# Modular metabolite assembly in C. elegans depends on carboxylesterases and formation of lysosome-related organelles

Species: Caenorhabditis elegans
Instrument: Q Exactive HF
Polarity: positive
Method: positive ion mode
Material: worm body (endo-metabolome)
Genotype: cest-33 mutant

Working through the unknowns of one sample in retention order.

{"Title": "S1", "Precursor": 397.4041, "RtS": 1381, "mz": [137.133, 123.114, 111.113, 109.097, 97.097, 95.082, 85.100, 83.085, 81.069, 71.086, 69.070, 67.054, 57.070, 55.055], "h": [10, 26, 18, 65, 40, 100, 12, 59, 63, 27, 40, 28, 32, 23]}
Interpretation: Best ion formula, uncertain: C26H53O2+. Another ion of the same compound would help confirm this.
Annotated peaks: 55.055 = C4H7+; 57.070 = C4H9+; 67.054 = C5H7+; 69.070 = C5H9+; 71.086 = C5H11+; 81.069 = C6H9+; 83.085 = C6H11+; 85.100 = C6H13+; 137.133 = C10H17+

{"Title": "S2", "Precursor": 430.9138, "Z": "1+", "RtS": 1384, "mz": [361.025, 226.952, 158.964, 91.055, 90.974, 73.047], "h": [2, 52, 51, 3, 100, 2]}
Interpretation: Probably not a sample metabolite as such: salt cluster ion, C6H6O12Na7+.

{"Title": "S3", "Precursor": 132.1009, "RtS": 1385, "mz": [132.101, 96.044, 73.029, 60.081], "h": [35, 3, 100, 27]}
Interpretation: C6H14NO2+; most likely C6H13NO2 as [M+H]+. No structure assigned.
Annotated peaks: 60.081 = C3H10N+; 73.029 = C3H5O2+; 132.101 = precursor

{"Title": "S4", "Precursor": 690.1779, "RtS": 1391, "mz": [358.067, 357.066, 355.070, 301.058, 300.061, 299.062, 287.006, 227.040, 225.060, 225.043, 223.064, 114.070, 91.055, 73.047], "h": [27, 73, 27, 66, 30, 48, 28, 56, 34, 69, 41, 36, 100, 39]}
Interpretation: Formula: undetermined. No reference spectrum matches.

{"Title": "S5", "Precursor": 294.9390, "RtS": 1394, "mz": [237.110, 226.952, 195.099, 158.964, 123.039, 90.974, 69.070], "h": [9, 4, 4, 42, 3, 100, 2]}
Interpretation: Reads as inorganic or metal-containing ion.

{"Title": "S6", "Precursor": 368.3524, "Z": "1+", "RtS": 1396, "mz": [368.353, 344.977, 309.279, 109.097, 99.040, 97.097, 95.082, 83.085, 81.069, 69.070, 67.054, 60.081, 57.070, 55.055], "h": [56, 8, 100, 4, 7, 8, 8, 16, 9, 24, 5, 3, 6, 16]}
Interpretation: Small ions: 83.085 C6H11+, 81.069 C6H9+. Formula: undetermined. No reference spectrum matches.

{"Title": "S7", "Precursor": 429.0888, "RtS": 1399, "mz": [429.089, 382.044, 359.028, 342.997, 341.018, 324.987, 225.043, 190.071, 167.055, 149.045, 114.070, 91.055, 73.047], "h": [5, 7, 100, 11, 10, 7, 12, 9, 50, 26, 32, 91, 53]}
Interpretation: Reads as siloxane background ion.

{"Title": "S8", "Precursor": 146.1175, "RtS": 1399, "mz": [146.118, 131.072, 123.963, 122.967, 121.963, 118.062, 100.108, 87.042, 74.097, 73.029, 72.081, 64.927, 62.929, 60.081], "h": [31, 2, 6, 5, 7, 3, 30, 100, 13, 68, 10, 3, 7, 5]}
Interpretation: The ion is C7H16NO2+. Much of the strong signal is not assigned to this ion.
